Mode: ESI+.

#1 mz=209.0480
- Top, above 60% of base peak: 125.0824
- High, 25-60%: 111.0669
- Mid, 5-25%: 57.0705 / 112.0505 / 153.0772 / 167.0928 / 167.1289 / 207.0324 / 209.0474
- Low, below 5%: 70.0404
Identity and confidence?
Not annotated. tR 15.1 min.

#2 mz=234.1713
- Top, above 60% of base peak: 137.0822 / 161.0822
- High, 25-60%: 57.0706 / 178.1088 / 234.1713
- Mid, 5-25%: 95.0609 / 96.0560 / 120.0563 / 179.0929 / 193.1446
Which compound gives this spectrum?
C12H20N5+; most likely C12H19N5 as [M+H]+. No structure assigned. tR 14.9 min.
Assigned peaks: m/z 57.0706 C4H9+; m/z 95.0609 C5H7N2+; m/z 96.0560 C4H6N3+; m/z 120.0563 C6H6N3+; m/z 137.0822 C6H9N4+ loss of C6H11N; m/z 161.0822 C8H9N4+ loss of C4H11N; m/z 178.1088 C8H12N5+ loss of C4H8; m/z 193.1446 C10H17N4+ loss of C2H3N; m/z 234.1713 C12H20N5+ (precursor)

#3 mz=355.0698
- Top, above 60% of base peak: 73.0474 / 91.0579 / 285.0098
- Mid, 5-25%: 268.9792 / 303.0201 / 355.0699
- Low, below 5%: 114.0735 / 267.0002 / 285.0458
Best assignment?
Reads as siloxane background ion. tR 15.8 min.

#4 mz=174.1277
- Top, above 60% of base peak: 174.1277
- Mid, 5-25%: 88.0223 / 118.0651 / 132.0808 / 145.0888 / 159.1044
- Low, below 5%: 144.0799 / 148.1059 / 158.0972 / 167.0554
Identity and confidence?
Likely 2,2,4-Trimethyl-1,2-dihydroquinoline, CC1=CC(C)(C)Nc2ccccc21 (C12H15N, [M+H]+). tR 15.0 min.
Assigned peaks: m/z 118.0651 C8H8N+ loss of C4H8; m/z 132.0808 C9H10N+ loss of C3H6; m/z 145.0888 C10H11N+•; m/z 158.0972 C11H12N+ loss of CH4; m/z 159.1044 C11H13N+•; m/z 174.1277 C12H16N+ (precursor)
Structure candidates for C12H15N [M+H]+, most likely first: 0.71 2,2,4-Trimethyl-1,2-dihydroquinoline, CC1=CC(C)(C)Nc2ccccc21; 0.29 not listed

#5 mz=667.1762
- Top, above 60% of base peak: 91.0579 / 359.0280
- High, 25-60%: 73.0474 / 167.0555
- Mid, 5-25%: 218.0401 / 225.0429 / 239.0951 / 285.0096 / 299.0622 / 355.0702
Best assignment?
Reads as siloxane background ion. tR 15.1 min.

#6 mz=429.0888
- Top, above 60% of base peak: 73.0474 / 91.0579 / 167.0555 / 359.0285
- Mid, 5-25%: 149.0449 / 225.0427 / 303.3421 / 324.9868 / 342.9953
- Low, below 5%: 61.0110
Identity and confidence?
Reads as siloxane background ion. tR 15.5 min.

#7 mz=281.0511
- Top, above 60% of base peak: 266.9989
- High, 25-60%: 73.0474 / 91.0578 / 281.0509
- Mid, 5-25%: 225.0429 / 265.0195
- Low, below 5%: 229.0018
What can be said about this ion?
Reads as siloxane background ion. tR 15.3 min.

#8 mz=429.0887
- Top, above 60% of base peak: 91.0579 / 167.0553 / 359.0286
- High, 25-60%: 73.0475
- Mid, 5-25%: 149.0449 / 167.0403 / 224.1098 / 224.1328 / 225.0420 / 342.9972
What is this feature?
Reads as siloxane background ion. tR 14.9 min.

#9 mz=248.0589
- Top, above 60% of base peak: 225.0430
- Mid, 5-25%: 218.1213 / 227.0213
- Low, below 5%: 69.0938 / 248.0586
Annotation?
Reads as siloxane background ion. tR 15.9 min.

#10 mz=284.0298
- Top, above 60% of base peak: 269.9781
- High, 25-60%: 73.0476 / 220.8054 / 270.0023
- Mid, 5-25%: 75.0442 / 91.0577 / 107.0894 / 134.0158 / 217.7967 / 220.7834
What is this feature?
Reads as inorganic or metal-containing ion. This scan alone may not settle the call. tR 15.5 min.

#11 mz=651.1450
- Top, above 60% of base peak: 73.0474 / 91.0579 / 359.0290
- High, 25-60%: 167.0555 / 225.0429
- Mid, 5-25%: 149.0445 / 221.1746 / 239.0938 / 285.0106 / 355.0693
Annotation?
Reads as siloxane background ion. tR 15.3 min.

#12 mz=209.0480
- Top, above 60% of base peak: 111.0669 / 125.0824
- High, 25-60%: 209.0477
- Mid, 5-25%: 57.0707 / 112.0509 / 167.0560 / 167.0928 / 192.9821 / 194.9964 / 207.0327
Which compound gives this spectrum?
No annotation. tR 16.0 min.

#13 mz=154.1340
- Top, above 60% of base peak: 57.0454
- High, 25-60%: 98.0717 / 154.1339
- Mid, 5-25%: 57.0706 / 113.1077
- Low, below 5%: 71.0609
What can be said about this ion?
C8H16N3+; most likely C8H15N3 as [M+H]+. No structure assigned. tR 15.8 min.
Assigned peaks: m/z 57.0454 C2H5N2+ loss of C6H11N; m/z 57.0706 C4H9+ loss of C4H7N3; m/z 71.0609 C3H7N2+ loss of C5H9N; m/z 98.0717 C4H8N3+ loss of C4H8; m/z 113.1077 C6H13N2+ loss of C2H3N; m/z 154.1339 C8H16N3+ (precursor)

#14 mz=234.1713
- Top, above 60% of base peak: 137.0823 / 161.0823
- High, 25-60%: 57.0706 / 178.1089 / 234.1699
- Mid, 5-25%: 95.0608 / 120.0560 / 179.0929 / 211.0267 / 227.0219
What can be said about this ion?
C12H20N5+; most likely C12H19N5 as [M+H]+. No structure assigned. tR 15.6 min.
Assigned peaks: m/z 57.0706 C4H9+; m/z 95.0608 C5H7N2+; m/z 120.0560 C6H6N3+; m/z 137.0823 C6H9N4+ loss of C6H11N; m/z 161.0823 C8H9N4+ loss of C4H11N; m/z 178.1089 C8H12N5+ loss of C4H8; m/z 234.1699 C12H20N5+ (precursor)

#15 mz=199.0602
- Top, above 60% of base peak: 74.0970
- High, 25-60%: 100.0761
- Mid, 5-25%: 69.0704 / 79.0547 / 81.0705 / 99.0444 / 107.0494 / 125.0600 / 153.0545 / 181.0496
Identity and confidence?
Ion formula C9H11O5+; adduct and structure open. tR 15.2 min.
Assigned peaks: m/z 69.0704 C5H9+; m/z 79.0547 C6H7+; m/z 81.0705 C6H9+; m/z 99.0444 C5H7O2+; m/z 107.0494 C7H7O+ loss of C2H4O4; m/z 125.0600 C7H9O2+ loss of C2H2O3; m/z 153.0545 C8H9O3+ loss of CH2O2; m/z 181.0496 C9H9O4+ loss of H2O

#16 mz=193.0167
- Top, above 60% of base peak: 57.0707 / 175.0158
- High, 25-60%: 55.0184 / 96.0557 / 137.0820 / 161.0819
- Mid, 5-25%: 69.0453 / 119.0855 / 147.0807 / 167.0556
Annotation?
Probably not a sample metabolite as such: magnesium adduct ion, MgC8H9O2S+. This scan alone may not settle the call. tR 15.9 min.

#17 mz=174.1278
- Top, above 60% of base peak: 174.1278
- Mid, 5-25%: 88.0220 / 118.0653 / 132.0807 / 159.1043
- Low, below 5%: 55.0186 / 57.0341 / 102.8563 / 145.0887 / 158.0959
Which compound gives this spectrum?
Ion formula C12H16N+; adduct and structure open. This scan alone may not settle the call. tR 15.7 min.

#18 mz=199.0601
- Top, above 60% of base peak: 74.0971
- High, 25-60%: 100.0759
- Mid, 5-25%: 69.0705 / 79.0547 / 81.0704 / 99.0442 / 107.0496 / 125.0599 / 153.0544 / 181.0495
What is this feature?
Ion formula C9H11O5+; adduct and structure open. Some main peaks are unassigned, so the spectrum may be mixed. tR 15.9 min.

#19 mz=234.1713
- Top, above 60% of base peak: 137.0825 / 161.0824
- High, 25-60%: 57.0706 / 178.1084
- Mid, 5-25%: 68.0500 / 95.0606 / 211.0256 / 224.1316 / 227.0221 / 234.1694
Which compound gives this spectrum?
C12H20N5+; most likely C12H19N5 as [M+H]+. No structure assigned. tR 16.0 min.
Assigned peaks: m/z 57.0706 C4H9+; m/z 68.0500 C4H6N+; m/z 95.0606 C5H7N2+; m/z 137.0825 C6H9N4+ loss of C6H11N; m/z 161.0824 C8H9N4+ loss of C4H11N; m/z 178.1084 C8H12N5+ loss of C4H8; m/z 234.1694 C12H20N5+ (precursor)

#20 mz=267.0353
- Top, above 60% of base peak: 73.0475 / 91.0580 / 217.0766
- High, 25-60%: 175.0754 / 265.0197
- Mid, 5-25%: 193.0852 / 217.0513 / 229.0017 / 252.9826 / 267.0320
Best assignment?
Probably not a sample metabolite as such: iron adduct ion, FeC8H19O4S+. This scan alone may not settle the call. tR 15.5 min.

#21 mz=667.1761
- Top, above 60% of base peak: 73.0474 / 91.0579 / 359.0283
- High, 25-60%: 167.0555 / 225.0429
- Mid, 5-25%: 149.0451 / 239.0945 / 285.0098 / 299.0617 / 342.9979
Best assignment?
Reads as siloxane background ion. tR 15.6 min.

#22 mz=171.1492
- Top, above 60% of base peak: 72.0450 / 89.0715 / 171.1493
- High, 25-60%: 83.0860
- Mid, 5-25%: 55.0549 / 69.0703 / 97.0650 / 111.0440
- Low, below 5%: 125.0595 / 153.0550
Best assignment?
C9H19N2O+; most likely C9H18N2O as [M+H]+. No structure assigned. tR 15.9 min.
Assigned peaks: m/z 55.0549 C4H7+; m/z 69.0703 C5H9+; m/z 72.0450 C3H6NO+ loss of C6H13N; m/z 83.0860 C6H11+ loss of C3H8N2O; m/z 89.0715 C3H9N2O+ loss of C6H10; m/z 97.0650 C6H9O+ loss of C3H10N2; m/z 171.1493 C9H19N2O+ (precursor)
Structure candidates for C9H18N2O [M+H]+, most likely first: 0.19 3-Cyclohexyl-1,1-dimethylurea, CN(C)C(=O)NC1CCCCC1; 0.81 not listed

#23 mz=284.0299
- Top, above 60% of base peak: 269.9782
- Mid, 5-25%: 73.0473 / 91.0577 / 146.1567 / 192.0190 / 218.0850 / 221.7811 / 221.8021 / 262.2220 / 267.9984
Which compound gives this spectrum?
Reads as inorganic or metal-containing ion. This scan alone may not settle the call. tR 15.8 min.

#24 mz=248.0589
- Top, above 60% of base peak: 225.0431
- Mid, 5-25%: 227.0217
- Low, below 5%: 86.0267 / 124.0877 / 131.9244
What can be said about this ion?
Reads as siloxane background ion. This scan alone may not settle the call. tR 15.0 min.

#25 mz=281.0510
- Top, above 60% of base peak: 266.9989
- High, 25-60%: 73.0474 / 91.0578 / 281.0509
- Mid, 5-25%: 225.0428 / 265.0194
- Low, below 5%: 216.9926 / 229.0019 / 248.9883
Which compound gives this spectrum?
Reads as siloxane background ion. tR 15.9 min.

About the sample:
MS platform: Q Exactive
Preparation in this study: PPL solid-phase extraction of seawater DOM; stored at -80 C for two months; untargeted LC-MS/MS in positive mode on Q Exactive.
Sample metadata: run type: pooled QC; method: LC-MS/MS positive mode, Q Exactive
Title: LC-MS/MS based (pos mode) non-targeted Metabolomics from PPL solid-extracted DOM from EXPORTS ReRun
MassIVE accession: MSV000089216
